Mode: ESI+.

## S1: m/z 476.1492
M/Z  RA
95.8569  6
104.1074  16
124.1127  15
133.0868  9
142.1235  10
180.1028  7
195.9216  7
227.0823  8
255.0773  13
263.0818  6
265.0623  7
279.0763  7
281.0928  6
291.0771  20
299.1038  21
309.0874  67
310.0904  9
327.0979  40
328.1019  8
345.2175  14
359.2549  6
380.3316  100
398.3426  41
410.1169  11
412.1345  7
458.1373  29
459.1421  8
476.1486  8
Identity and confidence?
Fragments with one fitting formula: 124.1127 C8H14N+, 104.1074 C5H14NO+. Possible markers: 104.1074 (choline). Eluted at 3.6 min.

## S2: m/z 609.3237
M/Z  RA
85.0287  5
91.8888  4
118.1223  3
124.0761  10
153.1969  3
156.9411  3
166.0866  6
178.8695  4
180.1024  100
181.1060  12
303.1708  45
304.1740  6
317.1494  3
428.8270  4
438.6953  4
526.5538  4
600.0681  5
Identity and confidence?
Fragments with one fitting formula: 124.0761 C7H10NO+, 85.0287 C4H5O2+. Eluted at 3.7 min.

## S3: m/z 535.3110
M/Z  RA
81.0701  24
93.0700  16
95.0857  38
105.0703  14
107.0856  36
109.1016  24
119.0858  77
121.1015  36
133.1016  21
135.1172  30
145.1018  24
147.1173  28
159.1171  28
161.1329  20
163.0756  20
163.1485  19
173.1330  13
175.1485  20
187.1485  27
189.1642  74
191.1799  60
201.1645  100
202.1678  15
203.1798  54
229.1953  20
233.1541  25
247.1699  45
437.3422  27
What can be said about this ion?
Ranked ion formulas (unconfirmed): C26H47O11+ (96% of fragment height). If right, neutral C26H46O11, [M+H]+. Fragments with one fitting formula: 135.1172 C10H15+, 121.1015 C9H13+, 119.0858 C9H11+, 107.0856 C8H11+, 95.0857 C7H11+. Eluted at 3.7 min.

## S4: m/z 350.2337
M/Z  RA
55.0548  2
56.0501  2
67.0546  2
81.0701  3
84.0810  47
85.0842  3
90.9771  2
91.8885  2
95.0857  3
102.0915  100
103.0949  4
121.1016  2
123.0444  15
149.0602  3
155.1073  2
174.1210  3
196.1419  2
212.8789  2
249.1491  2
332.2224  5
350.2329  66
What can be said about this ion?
Ion formula probably C20H32NO4+. Eluted at 3.8 min.

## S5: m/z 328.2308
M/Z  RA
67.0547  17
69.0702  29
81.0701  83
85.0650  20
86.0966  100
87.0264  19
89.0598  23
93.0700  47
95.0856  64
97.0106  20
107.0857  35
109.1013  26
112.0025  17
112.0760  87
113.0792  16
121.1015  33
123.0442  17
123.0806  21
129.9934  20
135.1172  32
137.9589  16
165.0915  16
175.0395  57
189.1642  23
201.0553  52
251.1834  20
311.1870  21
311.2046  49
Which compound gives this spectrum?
Ion formula probably C18H34NO2S+. Eluted at 4.5 min.

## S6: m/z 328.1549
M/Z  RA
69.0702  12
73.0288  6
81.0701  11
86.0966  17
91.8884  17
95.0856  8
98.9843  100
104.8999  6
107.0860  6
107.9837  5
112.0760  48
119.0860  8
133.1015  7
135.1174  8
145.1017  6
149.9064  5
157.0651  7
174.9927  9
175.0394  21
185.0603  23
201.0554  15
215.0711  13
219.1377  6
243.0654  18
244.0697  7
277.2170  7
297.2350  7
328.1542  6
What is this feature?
Ion formula probably C19H22NO4+. Eluted at 4.6 min.

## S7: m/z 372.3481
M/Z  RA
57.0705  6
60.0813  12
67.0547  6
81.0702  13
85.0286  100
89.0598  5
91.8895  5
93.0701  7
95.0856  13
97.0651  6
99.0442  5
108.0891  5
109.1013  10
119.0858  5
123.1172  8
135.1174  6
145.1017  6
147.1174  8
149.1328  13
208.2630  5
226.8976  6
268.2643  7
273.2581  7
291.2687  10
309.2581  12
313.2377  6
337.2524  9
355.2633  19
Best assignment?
Assigned ions: 149.1328 C11H17+, 109.1013 C8H13+, 95.0856 C7H11+, 85.0286 C4H5O2+, 81.0702 C6H9+, 60.0813 C3H10N+. Ion formula probably C22H46NO3+. Eluted at 4.8 min.

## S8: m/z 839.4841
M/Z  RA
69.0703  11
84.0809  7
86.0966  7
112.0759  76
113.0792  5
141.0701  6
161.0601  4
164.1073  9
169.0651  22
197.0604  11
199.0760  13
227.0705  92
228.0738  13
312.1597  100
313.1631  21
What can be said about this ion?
Fragments with one fitting formula: 164.1073 C10H14NO+, 112.0759 C6H10NO+, 86.0966 C5H12N+, 84.0809 C5H10N+, 69.0703 C5H9+. Eluted at 5.1 min.

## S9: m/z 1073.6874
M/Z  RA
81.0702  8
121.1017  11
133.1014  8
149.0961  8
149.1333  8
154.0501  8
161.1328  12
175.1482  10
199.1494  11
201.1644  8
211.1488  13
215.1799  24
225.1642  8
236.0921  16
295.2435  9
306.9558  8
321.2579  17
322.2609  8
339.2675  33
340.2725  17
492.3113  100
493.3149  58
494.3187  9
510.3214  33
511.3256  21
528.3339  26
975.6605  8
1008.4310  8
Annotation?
Fragments with one fitting formula: 161.1328 C12H17+, 154.0501 C7H8NO3+, 149.0961 C10H13O+, 133.1014 C10H13+, 121.1017 C9H13+. Eluted at 5.1 min.

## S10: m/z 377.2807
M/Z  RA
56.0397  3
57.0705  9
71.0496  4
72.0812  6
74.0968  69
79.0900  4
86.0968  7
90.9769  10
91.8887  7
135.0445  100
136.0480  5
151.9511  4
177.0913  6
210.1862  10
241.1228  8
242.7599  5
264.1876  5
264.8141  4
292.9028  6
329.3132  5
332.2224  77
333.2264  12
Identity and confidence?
Ion formula probably C22H37N2O3+. Eluted at 5.4 min.

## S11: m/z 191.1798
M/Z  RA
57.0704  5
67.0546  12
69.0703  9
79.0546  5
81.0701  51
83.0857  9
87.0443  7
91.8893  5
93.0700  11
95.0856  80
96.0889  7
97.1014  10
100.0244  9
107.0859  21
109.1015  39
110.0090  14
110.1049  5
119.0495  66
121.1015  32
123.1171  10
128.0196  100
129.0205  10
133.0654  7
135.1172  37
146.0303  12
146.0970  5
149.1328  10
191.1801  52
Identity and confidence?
Ion formula probably C14H23+. Eluted at 5.7 min.

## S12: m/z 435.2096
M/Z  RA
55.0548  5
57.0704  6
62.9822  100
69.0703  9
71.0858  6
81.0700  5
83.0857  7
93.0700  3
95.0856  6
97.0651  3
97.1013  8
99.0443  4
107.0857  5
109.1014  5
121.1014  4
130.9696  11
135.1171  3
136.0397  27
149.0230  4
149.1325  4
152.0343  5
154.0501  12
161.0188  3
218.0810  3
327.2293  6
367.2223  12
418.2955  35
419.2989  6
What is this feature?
Fragments with one fitting formula: 154.0501 C7H8NO3+, 97.1013 C7H13+, 95.0856 C7H11+, 83.0857 C6H11+, 69.0703 C5H9+. Eluted at 5.9 min.

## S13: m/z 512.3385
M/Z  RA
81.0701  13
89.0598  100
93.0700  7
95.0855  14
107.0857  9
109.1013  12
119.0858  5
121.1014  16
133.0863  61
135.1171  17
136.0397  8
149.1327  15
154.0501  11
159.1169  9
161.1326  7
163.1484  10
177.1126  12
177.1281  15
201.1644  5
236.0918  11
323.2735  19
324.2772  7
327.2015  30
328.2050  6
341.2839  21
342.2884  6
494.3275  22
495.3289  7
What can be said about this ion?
C31H46NO5+; most likely C31H45NO5 as [M+H]+. No structure assigned. A better scan would help confirm this. Eluted at 5.9 min.
Ranked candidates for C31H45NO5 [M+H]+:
  CC(CCC(=O)Nc1ccc(O)c(C(=O)O)c1)C1CCC2C3CCC4CC(O)CCC4(C)C3CCC12C (in silico), p=0.16
  CC(CCC(=O)Nc1ccc(O)c(C(=O)O)c1)C1CCC2C3C(O)CC4CCCCC4(C)C3CCC12C, p=0.04
  other, p=0.80

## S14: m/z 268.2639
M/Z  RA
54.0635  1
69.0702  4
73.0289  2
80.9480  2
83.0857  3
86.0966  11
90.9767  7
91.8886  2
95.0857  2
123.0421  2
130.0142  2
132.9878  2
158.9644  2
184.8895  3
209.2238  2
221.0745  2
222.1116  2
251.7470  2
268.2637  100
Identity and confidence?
Peaks explained: 95.0857 C7H11+, 86.0966 C5H12N+, 83.0857 C6H11+, 69.0702 C5H9+. Ion formula probably C17H34NO+. Eluted at 6.5 min.

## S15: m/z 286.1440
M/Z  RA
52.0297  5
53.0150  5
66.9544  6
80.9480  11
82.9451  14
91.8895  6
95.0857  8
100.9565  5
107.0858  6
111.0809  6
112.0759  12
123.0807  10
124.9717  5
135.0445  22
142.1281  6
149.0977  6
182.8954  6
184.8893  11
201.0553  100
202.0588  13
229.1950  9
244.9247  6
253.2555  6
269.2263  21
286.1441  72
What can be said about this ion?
Likely Piperine, O=C(C=CC=Cc1ccc2c(c1)OCO2)N1CCCCC1 (C17H19NO3, [M+H]+). Class: Benzodioxoles. A better scan would help confirm this. Eluted at 6.7 min.
Ranked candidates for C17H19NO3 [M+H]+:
  Piperine, O=C(C=CC=Cc1ccc2c(c1)OCO2)N1CCCCC1, p=0.84
  other, p=0.16

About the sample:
Species: Homo sapiens
Acquired on: Q Exactive
Study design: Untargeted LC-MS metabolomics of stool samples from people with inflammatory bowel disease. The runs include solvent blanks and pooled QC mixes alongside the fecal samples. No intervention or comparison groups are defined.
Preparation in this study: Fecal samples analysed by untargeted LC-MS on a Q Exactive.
Material: feces
Clinical group: inflammatory bowel disease
Data set: IBD Stool Samples Metabolomics
